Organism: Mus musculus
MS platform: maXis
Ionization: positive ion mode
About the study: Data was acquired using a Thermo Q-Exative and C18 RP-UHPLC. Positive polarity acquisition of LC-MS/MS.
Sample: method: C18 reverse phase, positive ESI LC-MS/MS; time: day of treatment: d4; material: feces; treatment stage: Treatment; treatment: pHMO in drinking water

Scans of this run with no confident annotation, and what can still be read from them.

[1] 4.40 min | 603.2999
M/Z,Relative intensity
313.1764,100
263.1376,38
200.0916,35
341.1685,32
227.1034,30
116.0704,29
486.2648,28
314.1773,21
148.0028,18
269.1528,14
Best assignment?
Ion C30H43N4O9+, likely [M+H]+ of C30H42N4O9; structure open. A better scan would help confirm this.
Assigned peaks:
m/z 313.1764 C15H25N2O5+
m/z 269.1528 C18H21O2+
m/z 263.1376 C14H19N2O3+
m/z 227.1034 C10H15N2O4+
m/z 200.0916 C9H14NO4+
m/z 116.0704 C5H10NO2+

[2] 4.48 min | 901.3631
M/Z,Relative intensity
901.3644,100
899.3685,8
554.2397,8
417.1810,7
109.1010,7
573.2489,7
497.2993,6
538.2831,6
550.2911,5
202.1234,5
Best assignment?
Ion formula probably C48H54N4NaO12+. Another ion of the same compound would help confirm this.
Assigned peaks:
m/z 901.3644 C48H54N4NaO12+ precursor
m/z 202.1234 C13H16NO+
m/z 109.1010 C8H13+

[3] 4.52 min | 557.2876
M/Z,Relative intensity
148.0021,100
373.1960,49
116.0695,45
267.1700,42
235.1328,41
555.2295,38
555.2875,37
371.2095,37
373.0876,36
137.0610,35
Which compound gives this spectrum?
Small ions: 116.0695 C5H10NO2+. Formula: undetermined. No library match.

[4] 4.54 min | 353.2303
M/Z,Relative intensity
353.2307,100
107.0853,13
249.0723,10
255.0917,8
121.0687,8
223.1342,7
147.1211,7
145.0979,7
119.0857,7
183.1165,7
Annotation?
Ion formula probably C20H33O5+. A better scan would help confirm this.

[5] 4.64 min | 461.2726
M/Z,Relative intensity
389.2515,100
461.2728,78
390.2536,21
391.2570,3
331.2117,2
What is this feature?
Ion C21H42NaO9+, likely [M+Na]+ of C21H42O9; structure open.
Ranked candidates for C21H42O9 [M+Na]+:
CC(O)COC(C)COC(C)COC(C)COC(C)COC(C)COCCC(=O)O, p=24%
CC(O)COC(C)COC(C)COC(C)COC(C)COC(C)COC(C)C(=O)O (in silico), p=11%
something else, p=65%

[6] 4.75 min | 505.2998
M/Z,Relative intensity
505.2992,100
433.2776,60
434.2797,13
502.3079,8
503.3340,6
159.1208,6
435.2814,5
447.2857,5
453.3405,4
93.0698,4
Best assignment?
Small ions: 93.0698 C7H9+. Formula: undetermined. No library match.

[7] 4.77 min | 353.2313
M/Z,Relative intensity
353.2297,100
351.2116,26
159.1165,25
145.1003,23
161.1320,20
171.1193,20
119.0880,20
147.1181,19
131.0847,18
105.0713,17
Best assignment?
Ion formula probably C20H33O5+.

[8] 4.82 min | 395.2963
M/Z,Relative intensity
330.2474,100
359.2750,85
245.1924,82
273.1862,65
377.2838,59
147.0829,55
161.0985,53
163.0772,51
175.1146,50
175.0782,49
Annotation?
Neutral losses: H2O to 377.2838, 2 H2O to 359.2750. Formula: undetermined. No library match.

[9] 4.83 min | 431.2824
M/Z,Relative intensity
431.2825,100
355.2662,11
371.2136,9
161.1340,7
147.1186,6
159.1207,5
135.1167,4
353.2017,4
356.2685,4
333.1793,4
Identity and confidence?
Small ions: 135.1167 C10H15+. Formula: undetermined. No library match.

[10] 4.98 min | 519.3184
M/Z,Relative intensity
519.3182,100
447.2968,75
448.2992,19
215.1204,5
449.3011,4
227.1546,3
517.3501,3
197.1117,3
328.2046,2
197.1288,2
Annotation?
Ion C24H48NaO10+, likely [M+Na]+ of C24H48O10; structure open. Class: Carboxylic acids and derivatives.
Assigned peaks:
m/z 519.3182 C24H48NaO10+ precursor
m/z 447.2968 C23H43O8+ (loss of CH5NaO2)
Ranked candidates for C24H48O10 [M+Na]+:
CC(O)COC(C)COC(C)COC(C)COC(C)COC(C)COC(C)COCCC(=O)O, p=22%
CC(O)COC(C)COC(C)COC(C)COC(C)COC(C)COC(C)COC(C)C(=O)O (in silico), p=4%
CCCCCCCOCCOCCOCCOCCOCCOCCOCCOCCC(=O)O, p=3%
CC(CO)OCC(C)OCC(C)OCC(C)OCC(C)OCC(C)OCC(C)OCCC(=O)O (in silico), p=3%
something else, p=68%

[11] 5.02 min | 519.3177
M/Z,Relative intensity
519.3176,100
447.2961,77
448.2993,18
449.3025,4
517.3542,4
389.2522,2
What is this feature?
Ion C24H48NaO10+, likely [M+Na]+ of C24H48O10; structure open. Class: Carboxylic acids and derivatives.
Ranked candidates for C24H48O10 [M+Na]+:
CC(O)COC(C)COC(C)COC(C)COC(C)COC(C)COC(C)COCCC(=O)O, p=22%
CC(O)COC(C)COC(C)COC(C)COC(C)COC(C)COC(C)COC(C)C(=O)O (in silico), p=4%
CCCCCCCOCCOCCOCCOCCOCCOCCOCCOCCC(=O)O, p=3%
CC(CO)OCC(C)OCC(C)OCC(C)OCC(C)OCC(C)OCC(C)OCCC(=O)O (in silico), p=3%
something else, p=68%

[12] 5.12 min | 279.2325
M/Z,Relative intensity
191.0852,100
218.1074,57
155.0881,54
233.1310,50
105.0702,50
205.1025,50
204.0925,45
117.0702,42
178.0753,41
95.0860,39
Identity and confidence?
Ion formula probably C18H31O2+. Much of the strong signal is not assigned to this ion.

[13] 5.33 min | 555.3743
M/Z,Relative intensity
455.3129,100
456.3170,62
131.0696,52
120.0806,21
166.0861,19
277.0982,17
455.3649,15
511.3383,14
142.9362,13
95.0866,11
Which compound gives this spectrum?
Ion formula probably C40H47N2+. Another ion of the same compound would help confirm this. Much of the strong signal is not assigned to this ion.

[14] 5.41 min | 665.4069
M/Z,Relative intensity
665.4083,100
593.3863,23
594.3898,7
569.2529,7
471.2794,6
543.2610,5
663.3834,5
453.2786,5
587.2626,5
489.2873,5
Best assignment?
Formula: undetermined. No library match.

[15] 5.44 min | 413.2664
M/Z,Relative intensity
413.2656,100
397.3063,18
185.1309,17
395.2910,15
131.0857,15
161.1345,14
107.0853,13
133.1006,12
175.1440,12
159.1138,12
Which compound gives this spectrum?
Ion formula C24H38NaO4+; adduct and structure open. A better scan would help confirm this.
